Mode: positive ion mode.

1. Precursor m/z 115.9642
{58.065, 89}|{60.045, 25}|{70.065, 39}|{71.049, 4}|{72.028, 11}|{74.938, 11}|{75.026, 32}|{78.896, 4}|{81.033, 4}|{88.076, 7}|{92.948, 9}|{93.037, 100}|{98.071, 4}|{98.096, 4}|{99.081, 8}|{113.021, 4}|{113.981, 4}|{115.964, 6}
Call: No confident formula. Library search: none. Eluted at 8.2 min.

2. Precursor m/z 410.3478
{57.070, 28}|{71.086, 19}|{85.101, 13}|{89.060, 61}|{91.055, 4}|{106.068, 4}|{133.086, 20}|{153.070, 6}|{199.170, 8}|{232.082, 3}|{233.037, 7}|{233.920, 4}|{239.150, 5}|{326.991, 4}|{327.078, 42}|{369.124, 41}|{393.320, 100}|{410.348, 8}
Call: Tentatively 2-[2-[2-[2-(2-undecoxyethoxy)ethoxy]ethoxy]ethoxy]ethanol, CCCCCCCCCCCOCCOCCOCCOCCOCCO or a related isomer (C21H44O6, [M+NH4]+). Likely class: Organooxygen compounds. Eluted at 8.0 min.
Ranked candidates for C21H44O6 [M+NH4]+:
2-[2-[2-[2-(2-undecoxyethoxy)ethoxy]ethoxy]ethoxy]ethanol, CCCCCCCCCCCOCCOCCOCCOCCOCCO: 0.51
CC(C)CCCCCCCCOCCOCCOCCOCCOCCO: 0.06
CCCCCCCC(C)CCOCCOCCOCCOCCOCCO: 0.05
CCC(C)CCCCCCCOCCOCCOCCOCCOCCO: 0.05
other: 0.33
Peak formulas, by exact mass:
57.070 C4H9+
71.086 C5H11+
85.101 C6H13+
199.170 C12H23O2+
393.320 C21H45O6+ loss of NH3
410.348 precursor

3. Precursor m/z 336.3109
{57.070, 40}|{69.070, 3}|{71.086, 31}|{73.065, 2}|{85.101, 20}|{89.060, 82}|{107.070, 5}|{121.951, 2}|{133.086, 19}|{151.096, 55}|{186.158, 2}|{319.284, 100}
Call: Likely Triethylene Glycol Monododecyl Ether, CCCCCCCCCCCCOCCOCCOCCO or a close isomer (C18H38O4, [M+NH4]+). Likely class: Organooxygen compounds. Eluted at 8.3 min.
Ranked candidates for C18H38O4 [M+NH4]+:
Triethylene Glycol Monododecyl Ether, CCCCCCCCCCCCOCCOCCOCCO: 0.78
2-[2-[2-(10-methylundecoxy)ethoxy]ethoxy]ethanol, CC(C)CCCCCCCCCOCCOCCOCCO: 0.03
other: 0.19
Peak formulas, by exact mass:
57.070 C4H9+
71.086 C5H11+
85.101 C6H13+
107.070 C4H11O3+
151.096 C6H15O4+ loss of C12H27N
319.284 C18H39O4+ loss of NH3

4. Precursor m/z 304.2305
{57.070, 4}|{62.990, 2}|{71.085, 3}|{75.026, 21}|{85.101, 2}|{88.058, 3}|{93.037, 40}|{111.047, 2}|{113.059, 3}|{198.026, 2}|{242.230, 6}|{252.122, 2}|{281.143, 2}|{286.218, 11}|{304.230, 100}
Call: Small ions: 71.085 C5H11+, 57.070 C4H9+. Ranked ion formulas (unconfirmed): C16H34NO2S+ (score 0.49, explains 60%). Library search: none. Eluted at 8.3 min.

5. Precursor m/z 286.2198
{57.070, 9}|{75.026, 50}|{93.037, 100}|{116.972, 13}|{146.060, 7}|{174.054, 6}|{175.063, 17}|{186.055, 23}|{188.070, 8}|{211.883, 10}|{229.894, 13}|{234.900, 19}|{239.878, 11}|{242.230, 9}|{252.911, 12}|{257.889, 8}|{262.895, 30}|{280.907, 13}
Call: Small ions: 57.070 C4H9+. Ranked ion formulas (unconfirmed): C16H32NOS+ (score 0.14, explains 29%). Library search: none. Eluted at 8.5 min.

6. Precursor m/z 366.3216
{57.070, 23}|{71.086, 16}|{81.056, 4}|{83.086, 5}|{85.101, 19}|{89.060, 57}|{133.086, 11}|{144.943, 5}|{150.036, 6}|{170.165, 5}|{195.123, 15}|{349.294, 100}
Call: Precursor loses NH3 to 349.294. Small ions: 170.165 C9H20N3+, 133.086 C6H13O3+, 89.060 C4H9O2+, 85.101 C6H13+, 83.086 C6H11+, 71.086 C5H11+, 57.070 C4H9+. Commonly read as 89.060 (polyethylene glycol unit), though other structures fit. No confident formula. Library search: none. Eluted at 8.0 min.

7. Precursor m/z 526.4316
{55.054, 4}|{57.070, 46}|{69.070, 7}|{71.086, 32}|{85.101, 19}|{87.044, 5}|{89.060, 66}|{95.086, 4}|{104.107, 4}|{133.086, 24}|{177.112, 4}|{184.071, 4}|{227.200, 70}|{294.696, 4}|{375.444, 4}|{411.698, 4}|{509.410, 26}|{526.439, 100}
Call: Small ions: 133.086 C6H13O3+, 104.107 C5H14NO+, 95.086 C7H11+, 89.060 C4H9O2+, 87.044 C4H7O2+, 85.101 C6H13+, 71.086 C5H11+, 69.070 C5H9+, 57.070 C4H9+, 55.054 C4H7+. Commonly read as 133.086 (polyethylene glycol unit), 89.060 (polyethylene glycol unit), though other structures fit. No confident formula. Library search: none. Eluted at 8.3 min.

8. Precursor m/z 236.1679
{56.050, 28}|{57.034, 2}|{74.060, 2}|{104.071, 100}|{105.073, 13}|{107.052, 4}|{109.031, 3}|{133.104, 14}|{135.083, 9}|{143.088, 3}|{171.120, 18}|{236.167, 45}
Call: Ranked ion formulas (unconfirmed): C11H26NO2S+ (score 0.90, explains 89%). The first would be C11H25NO2S as [M+H]+. Assuming C11H26NO2S+: fragments: 171.120 C10H19S+, 135.083 C6H15OS+, 133.104 C7H17S+, 107.052 C4H11OS+, 104.071 C4H10NO2+, 56.050 C3H6N+. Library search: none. Eluted at 8.5 min.

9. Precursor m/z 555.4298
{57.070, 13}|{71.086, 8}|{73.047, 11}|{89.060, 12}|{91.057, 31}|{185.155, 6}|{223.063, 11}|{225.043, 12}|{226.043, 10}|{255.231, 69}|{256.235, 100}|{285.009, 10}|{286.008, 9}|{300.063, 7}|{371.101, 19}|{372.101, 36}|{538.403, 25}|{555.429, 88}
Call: The ion is C28H60NO9+. The selected precursor is its M+1 isotope peak. Eluted at 8.6 min.

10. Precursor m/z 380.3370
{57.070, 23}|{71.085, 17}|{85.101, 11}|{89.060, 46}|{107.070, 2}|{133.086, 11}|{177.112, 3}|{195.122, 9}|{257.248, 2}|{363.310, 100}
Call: Likely 3,6,9,12-Tetraoxatetracosan-1-ol, CCCCCCCCCCCCOCCOCCOCCOCCO or a close isomer (C20H42O5, [M+NH4]+). Likely class: Organooxygen compounds. Eluted at 8.4 min.
Ranked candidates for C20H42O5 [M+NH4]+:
3,6,9,12-Tetraoxatetracosan-1-ol, CCCCCCCCCCCCOCCOCCOCCOCCO: 0.77
2-[2-[2-[2-(9-methylundecoxy)ethoxy]ethoxy]ethoxy]ethanol, CCC(C)CCCCCCCCOCCOCCOCCOCCO: 0.03
2-[2-[2-[2-(10-methylundecoxy)ethoxy]ethoxy]ethoxy]ethanol, CC(C)CCCCCCCCCOCCOCCOCCOCCO: 0.03
other: 0.17
Peak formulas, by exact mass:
57.070 C4H9+
71.085 C5H11+
85.101 C6H13+
195.122 C8H19O5+ loss of C12H27N
363.310 C20H43O5+ loss of NH3

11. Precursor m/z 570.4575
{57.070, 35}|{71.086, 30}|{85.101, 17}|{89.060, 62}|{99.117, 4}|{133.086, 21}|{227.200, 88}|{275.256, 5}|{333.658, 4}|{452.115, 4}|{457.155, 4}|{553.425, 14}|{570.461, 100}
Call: Small ions: 133.086 C6H13O3+, 89.060 C4H9O2+, 85.101 C6H13+, 71.086 C5H11+, 57.070 C4H9+. Commonly read as 133.086 (polyethylene glycol unit), 89.060 (polyethylene glycol unit), though other structures fit. No confident formula. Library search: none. Eluted at 8.3 min.

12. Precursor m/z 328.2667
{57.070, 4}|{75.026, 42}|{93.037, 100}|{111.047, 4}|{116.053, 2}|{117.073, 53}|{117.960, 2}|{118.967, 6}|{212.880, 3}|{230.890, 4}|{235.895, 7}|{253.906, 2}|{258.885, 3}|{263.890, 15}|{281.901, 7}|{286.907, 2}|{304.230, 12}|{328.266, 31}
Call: Ranked ion formulas (unconfirmed): C19H38NOS+ (score 0.10, explains 49%). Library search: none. Eluted at 8.4 min.

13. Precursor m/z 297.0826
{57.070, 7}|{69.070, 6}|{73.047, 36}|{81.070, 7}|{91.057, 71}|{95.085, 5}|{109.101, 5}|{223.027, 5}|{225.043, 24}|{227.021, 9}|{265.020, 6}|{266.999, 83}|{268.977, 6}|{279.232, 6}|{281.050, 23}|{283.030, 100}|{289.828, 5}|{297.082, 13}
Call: Reads as siloxane background ion. Eluted at 8.4 min.

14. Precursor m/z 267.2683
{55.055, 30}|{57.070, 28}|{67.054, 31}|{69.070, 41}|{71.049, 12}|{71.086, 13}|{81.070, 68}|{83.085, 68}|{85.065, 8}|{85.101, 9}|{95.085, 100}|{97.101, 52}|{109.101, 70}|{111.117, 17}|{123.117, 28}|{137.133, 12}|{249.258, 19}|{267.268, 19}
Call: Tentatively the lipid FOH 18:2 (C18H34O, [M+H]+). Eluted at 8.1 min.
Peak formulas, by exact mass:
55.055 C4H7+
57.070 C4H9+
67.054 C5H7+
69.070 C5H9+ loss of C13H26O
71.049 C4H7O+ loss of C14H28
71.086 C5H11+ loss of C13H24O
81.070 C6H9+ loss of C12H26O
83.085 C6H11+ loss of C12H24O
85.065 C5H9O+ loss of C13H26
85.101 C6H13+ loss of C12H22O
95.085 C7H11+ loss of C11H24O
97.101 C7H13+ loss of C11H22O
109.101 C8H13+ loss of C10H22O
111.117 C8H15+ loss of C10H20O
123.117 C9H15+ loss of C9H20O
137.133 C10H17+ loss of C8H18O
249.258 C18H33+ loss of H2O
267.268 precursor

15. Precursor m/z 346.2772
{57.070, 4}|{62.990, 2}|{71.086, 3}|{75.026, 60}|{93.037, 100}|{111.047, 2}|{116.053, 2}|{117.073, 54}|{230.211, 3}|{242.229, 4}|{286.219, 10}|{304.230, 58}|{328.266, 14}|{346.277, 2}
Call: Precursor loses H2O to 328.266, C3H6 to 304.230. Ranked ion formulas (unconfirmed): C19H40NO2S+ (score 0.86, explains 92%). The first would be C19H39NO2S as [M+H]+. Assuming C19H40NO2S+: fragment formulas: 328.266 C19H38NOS+, 304.230 C16H34NO2S+, 286.219 C16H32NOS+, 117.073 C6H13S+, 93.037 C3H9OS+, 75.026 C3H7S+, 57.070 C4H9+. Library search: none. Eluted at 8.5 min.

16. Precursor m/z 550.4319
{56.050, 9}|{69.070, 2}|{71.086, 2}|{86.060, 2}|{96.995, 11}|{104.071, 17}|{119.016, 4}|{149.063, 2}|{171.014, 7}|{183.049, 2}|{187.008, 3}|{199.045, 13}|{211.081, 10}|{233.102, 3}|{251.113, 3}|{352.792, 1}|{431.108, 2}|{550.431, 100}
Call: Small ions: 104.071 C4H10NO2+, 86.060 C4H8NO+, 71.086 C5H11+, 69.070 C5H9+, 56.050 C3H6N+. No confident formula. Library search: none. Eluted at 8.3 min.

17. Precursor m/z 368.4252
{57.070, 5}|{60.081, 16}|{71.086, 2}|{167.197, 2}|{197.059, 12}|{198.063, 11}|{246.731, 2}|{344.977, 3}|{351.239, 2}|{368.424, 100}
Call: Tentative composition C25H54N+. Eluted at 8.3 min.

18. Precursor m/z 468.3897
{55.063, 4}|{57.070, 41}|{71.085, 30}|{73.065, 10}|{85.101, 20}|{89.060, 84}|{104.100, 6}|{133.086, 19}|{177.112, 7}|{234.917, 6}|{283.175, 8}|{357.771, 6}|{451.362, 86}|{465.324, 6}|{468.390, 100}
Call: Tentatively Hexaethylene glycol monododecyl ether, CCCCCCCCCCCCOCCOCCOCCOCCOCCOCCO or a related isomer (C24H50O7, [M+NH4]+). Likely class: Organooxygen compounds. Eluted at 8.4 min.
Ranked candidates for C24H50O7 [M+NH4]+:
Hexaethylene glycol monododecyl ether, CCCCCCCCCCCCOCCOCCOCCOCCOCCOCCO: 0.54
other: 0.46
Peak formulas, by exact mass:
57.070 C4H9+
71.085 C5H11+
73.065 C4H9O+
85.101 C6H13+
283.175 C12H27O7+ loss of C12H27N
451.362 C24H51O7+ loss of NH3
468.390 precursor

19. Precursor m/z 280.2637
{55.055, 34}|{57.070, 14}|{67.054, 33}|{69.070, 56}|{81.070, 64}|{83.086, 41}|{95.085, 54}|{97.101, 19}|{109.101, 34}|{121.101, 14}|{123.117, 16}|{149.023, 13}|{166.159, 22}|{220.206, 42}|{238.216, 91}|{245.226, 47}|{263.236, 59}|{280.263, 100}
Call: Tentatively the lipid FA 18:2 amide (C18H33NO, [M+H]+). Eluted at 8.3 min.
Peak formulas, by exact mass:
55.055 C4H7+
57.070 C4H9+
67.054 C5H7+
69.070 C5H9+
81.070 C6H9+ loss of C12H25NO
83.086 C6H11+ loss of C12H23NO
95.085 C7H11+ loss of C11H23NO
97.101 C7H13+ loss of C11H21NO
109.101 C8H13+ loss of C10H21NO
121.101 C9H13+ loss of C9H21NO
123.117 C9H15+ loss of C9H19NO
166.159 C11H20N+ loss of C7H14O
220.206 C15H26N+ loss of C3H8O
238.216 C15H28NO+ loss of C3H6
245.226 C18H29+ loss of H2O + NH3
263.236 C18H31O+ loss of NH3
280.263 precursor

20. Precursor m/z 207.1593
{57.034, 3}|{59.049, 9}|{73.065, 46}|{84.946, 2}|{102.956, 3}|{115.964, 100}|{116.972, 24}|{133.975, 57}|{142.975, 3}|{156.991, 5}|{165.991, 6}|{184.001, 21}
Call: C10H23O4+; most likely C10H22O4 as [M+H]+. No structure assigned. Some main peaks are unassigned, so the spectrum may be mixed. Eluted at 8.5 min.

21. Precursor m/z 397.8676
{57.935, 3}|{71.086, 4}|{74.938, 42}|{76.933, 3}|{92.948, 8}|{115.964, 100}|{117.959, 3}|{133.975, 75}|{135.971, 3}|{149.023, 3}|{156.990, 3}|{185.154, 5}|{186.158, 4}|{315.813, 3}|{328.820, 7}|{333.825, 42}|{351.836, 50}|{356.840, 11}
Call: Reads as inorganic or metal-containing ion. Eluted at 8.5 min.

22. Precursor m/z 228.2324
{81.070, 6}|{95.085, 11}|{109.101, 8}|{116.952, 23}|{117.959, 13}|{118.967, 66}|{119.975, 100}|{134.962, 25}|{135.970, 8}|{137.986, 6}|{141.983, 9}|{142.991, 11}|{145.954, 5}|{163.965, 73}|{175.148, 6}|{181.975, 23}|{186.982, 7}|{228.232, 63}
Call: Reads as inorganic or metal-containing ion. Eluted at 8.0 min.

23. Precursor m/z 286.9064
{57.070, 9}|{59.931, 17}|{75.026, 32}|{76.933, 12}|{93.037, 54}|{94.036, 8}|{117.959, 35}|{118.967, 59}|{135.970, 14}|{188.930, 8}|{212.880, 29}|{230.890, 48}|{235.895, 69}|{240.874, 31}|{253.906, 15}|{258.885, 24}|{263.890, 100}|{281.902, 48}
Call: Reads as inorganic or metal-containing ion. Eluted at 8.3 min.

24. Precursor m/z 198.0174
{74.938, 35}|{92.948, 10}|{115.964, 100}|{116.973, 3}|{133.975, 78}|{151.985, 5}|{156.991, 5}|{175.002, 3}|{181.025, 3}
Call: Reads as inorganic or metal-containing ion. Eluted at 8.5 min.

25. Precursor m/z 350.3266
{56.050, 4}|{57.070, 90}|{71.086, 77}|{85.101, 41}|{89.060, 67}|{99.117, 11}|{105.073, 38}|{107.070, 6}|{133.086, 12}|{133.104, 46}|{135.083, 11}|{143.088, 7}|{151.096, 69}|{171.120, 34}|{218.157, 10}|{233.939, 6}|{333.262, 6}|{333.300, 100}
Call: Tentatively 2-[2-(2-tridecoxyethoxy)ethoxy]ethanol, CCCCCCCCCCCCCOCCOCCOCCO or a related isomer (C19H40O4, [M+NH4]+). Eluted at 8.3 min.
Ranked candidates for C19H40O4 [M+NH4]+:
2-[2-(2-tridecoxyethoxy)ethoxy]ethanol, CCCCCCCCCCCCCOCCOCCOCCO: 0.35
2-[2-[2-(11-methyldodecoxy)ethoxy]ethoxy]ethanol, CC(C)CCCCCCCCCCOCCOCCOCCO: 0.05
other: 0.60
Peak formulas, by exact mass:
57.070 C4H9+
71.086 C5H11+
85.101 C6H13+
99.117 C7H15+
107.070 C4H11O3+
151.096 C6H15O4+ loss of C13H29N
333.300 C19H41O4+ loss of NH3

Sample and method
Acquired on: Q Exactive
Run type: blank
Dataset: P aeruginosa specialized metabolome
